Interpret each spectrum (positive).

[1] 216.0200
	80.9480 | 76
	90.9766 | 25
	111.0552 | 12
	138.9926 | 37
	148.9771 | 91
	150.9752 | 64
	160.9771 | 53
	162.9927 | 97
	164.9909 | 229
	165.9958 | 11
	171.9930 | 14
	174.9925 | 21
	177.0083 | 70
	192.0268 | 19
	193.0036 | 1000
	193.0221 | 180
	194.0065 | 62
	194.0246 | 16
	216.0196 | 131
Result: Likely inorganic or metal-containing ion. This scan alone may not settle the call. (p = 0.75). Elutes at 7.7 min.

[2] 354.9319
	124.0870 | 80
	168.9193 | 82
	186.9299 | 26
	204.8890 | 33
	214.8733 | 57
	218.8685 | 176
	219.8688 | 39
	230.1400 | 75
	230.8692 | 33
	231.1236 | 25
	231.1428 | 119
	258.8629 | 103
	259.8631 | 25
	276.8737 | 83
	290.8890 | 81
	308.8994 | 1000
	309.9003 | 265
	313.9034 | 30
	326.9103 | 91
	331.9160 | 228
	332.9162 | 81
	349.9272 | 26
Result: Likely inorganic or metal-containing ion. (p = 0.80). Elutes at 7.7 min.

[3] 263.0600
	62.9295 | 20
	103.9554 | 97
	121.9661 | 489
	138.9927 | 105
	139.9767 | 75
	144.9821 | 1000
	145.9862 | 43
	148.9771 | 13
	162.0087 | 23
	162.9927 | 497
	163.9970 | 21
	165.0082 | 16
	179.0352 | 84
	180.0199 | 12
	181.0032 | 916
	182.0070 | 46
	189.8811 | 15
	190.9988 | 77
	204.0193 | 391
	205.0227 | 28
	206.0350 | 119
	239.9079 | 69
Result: Reads as iron adduct ion (FeC12H17NO2+). (p = 0.78). Elutes at 7.7 min.

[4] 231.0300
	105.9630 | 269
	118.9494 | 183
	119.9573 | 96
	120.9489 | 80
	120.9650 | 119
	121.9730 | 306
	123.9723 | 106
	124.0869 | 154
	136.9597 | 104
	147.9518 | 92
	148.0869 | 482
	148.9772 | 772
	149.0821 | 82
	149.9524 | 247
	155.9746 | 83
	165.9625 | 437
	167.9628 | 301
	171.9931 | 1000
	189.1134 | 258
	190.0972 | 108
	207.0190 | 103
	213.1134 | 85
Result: Reads as iron adduct ion (FeC6H13N3O3+). This scan alone may not settle the call. (p = 0.70). Elutes at 7.7 min.

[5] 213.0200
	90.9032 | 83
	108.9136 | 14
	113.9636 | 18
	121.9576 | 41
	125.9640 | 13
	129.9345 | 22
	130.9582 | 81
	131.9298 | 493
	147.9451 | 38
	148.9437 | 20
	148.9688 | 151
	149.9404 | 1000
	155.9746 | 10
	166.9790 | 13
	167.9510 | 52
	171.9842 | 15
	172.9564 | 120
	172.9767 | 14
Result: Likely inorganic or metal-containing ion. (p = 0.80). Elutes at 7.7 min.

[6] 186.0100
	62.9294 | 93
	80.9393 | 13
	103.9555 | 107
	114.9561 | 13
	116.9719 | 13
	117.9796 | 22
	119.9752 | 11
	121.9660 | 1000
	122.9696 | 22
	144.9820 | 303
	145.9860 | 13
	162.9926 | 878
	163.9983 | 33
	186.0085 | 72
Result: Likely inorganic or metal-containing ion. (p = 0.80). Elutes at 7.7 min.

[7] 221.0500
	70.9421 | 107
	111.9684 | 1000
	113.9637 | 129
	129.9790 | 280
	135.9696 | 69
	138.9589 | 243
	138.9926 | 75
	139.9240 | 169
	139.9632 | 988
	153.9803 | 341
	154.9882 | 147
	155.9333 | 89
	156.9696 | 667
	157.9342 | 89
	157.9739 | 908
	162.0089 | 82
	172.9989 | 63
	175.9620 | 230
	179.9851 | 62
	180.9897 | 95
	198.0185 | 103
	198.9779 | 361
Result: Likely inorganic or metal-containing ion. (p = 0.80). Elutes at 7.7 min.

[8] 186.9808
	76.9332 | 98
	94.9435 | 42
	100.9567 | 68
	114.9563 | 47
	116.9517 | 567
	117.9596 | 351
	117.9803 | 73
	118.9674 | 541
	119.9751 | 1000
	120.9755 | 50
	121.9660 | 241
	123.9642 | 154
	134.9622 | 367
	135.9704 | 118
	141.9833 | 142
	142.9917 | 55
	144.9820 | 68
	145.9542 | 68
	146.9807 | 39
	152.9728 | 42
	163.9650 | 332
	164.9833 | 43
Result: Likely inorganic or metal-containing ion. (p = 0.80). Elutes at 7.7 min.

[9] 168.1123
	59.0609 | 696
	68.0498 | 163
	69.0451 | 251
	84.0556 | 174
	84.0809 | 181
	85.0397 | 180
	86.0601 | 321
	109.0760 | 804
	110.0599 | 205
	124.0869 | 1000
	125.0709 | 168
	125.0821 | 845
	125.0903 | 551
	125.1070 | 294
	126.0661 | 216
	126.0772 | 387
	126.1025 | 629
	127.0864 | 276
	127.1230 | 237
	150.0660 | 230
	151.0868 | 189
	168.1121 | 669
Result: Likely formula C8H13N3O ([M+H]+, ion C8H14N3O+). (p = 0.82). Elutes at 7.7 min.
Peak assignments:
- m/z 59.0609 C2H7N2+
- m/z 68.0498 C4H6N+
- m/z 69.0451 C3H5N2+ loss of C5H9NO
- m/z 84.0556 C3H6N3+ loss of C5H8O
- m/z 84.0809 C5H10N+ loss of C3H4N2O
- m/z 85.0397 C3H5N2O+ loss of C5H9N
- m/z 86.0601 C4H8NO+ loss of C4H6N2
- m/z 109.0760 C6H9N2+ loss of C2H5NO
- m/z 110.0599 C6H8NO+ loss of C2H6N2
- m/z 124.0869 C6H10N3+ loss of C2H4O
- m/z 125.0709 C6H9N2O+ loss of C2H5N
- m/z 125.1070 C7H13N2+ loss of HNCO
- m/z 126.0661 C5H8N3O+ loss of C3H6
- m/z 126.1025 C6H12N3+ loss of C2H2O
- m/z 127.0864 C6H11N2O+ loss of C2H3N
- m/z 151.0868 C8H11N2O+ loss of NH3
- m/z 168.1121 C8H14N3O+ (precursor)

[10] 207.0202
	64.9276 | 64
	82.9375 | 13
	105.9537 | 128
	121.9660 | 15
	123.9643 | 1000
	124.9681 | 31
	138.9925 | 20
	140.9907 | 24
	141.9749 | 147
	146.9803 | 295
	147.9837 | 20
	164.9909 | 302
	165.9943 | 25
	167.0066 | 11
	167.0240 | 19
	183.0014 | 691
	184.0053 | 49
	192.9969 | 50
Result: Likely inorganic or metal-containing ion. This scan alone may not settle the call. (p = 0.78). Elutes at 7.7 min.

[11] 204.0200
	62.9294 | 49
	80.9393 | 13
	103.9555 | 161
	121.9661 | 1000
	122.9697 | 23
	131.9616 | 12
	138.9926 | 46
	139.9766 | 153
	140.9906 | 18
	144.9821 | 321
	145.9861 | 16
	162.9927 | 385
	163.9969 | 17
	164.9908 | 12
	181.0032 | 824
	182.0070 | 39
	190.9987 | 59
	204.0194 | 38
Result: Likely metal adduct ion. (p = 0.71). Elutes at 7.7 min.

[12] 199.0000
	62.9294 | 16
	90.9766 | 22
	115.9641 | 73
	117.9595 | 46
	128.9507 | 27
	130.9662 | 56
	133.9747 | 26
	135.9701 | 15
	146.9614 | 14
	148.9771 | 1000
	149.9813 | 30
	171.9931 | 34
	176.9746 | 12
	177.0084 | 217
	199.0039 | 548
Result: Likely inorganic or metal-containing ion. (p = 0.80). Elutes at 7.7 min.

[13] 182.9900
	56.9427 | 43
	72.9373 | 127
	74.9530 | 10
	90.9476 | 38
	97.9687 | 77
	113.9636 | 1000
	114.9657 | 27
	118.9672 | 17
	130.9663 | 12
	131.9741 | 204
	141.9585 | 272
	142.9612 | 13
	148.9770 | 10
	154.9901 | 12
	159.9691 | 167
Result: Likely inorganic or metal-containing ion. (p = 0.80). Elutes at 7.7 min.

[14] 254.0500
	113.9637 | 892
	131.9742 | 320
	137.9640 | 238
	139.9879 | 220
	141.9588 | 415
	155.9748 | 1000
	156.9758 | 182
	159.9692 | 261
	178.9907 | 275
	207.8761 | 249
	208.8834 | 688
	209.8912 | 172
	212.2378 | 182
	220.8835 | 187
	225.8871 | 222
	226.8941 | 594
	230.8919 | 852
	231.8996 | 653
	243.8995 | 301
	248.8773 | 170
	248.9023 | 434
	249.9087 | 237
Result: Likely inorganic or metal-containing ion. (p = 0.80). Elutes at 7.7 min.

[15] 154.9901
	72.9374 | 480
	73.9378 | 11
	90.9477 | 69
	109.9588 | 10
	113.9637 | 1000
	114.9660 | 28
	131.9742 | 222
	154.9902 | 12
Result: Likely inorganic or metal-containing ion. (p = 0.80). Elutes at 7.7 min.

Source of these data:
Sample origin: Rattus norvegicus
MS platform: Q Exactive
Sample: material: feces
Project: ONR RatStudy
Accession: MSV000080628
